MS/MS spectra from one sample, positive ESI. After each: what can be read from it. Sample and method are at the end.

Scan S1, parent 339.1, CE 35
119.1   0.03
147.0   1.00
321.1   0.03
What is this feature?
Likely siloxane background ion. This scan alone may not settle the call. (p = 0.93). Retention 1211 s.

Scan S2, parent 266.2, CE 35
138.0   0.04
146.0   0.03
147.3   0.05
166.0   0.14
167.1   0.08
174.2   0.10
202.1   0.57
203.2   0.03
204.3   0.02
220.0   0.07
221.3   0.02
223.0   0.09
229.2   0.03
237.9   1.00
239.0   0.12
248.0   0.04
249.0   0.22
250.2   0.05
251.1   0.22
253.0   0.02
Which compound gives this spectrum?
Tentative composition C13H32NO4+. The call may need more than this one scan. Retention 1219 s.

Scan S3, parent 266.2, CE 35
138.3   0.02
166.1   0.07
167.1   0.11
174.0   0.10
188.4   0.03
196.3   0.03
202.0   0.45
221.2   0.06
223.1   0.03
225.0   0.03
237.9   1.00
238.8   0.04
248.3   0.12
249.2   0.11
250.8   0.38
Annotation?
Tentative composition C13H32NO4+. The call may need more than this one scan. Retention 1204 s.

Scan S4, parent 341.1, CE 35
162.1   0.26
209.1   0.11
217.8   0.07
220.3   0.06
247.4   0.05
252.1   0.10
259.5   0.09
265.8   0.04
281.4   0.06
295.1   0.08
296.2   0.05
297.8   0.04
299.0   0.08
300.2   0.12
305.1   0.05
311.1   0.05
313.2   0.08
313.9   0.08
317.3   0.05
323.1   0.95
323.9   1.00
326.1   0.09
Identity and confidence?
Tentative composition C15H21N2O7+. The call may need more than this one scan. Retention 1229 s.

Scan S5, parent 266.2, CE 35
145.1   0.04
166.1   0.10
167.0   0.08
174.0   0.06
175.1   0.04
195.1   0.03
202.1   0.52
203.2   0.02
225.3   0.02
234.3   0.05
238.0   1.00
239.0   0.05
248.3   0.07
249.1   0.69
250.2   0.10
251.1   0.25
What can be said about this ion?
Tentative composition C13H32NO4+. The call may need more than this one scan. Retention 1212 s.

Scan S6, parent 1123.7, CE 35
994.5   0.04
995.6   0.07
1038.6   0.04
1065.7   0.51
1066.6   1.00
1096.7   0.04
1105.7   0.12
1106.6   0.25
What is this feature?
Tentatively Aureobasidin A, CCC(C)C1NC(=O)C2CCCN2C(=O)C(Cc2ccccc2)N(C)C(=O)C(Cc2ccccc2)NC(=O)C(C(C)C)N(C)C(=O)C(C(C)CC)OC(=O)C(C(C)(C)O)N(C)C(=O)C(CC(C)C)NC(=O)C(C(C)C)N(C)C1=O or a related isomer (C60H92N8O11, [M+Na]+). This ion alone may not settle the call. (p = 0.52). Retention 1217 s.

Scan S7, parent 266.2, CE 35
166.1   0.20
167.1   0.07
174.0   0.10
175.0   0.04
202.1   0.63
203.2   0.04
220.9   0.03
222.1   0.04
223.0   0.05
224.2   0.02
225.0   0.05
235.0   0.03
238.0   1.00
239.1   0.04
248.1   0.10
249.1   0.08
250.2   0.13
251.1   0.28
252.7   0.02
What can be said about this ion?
Tentative composition C13H32NO4+. The call may need more than this one scan. Retention 1221 s.

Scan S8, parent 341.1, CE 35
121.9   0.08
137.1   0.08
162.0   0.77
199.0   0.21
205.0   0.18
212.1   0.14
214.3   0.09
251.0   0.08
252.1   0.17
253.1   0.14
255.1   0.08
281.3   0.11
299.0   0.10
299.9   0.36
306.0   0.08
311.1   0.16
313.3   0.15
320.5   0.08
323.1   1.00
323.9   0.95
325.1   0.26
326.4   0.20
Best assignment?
Tentative composition C15H21N2O7+. The call may need more than this one scan. Retention 1227 s.

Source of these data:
Study organism: Brassica oleracea var. capitata
Mass spectrometer: LTQ-FT (Thermo Fisher Scientific)
Sample metadata: cultivar: Satsukiou; tissue: leaf; organism: Brassica oleracea var. capitata
Dataset: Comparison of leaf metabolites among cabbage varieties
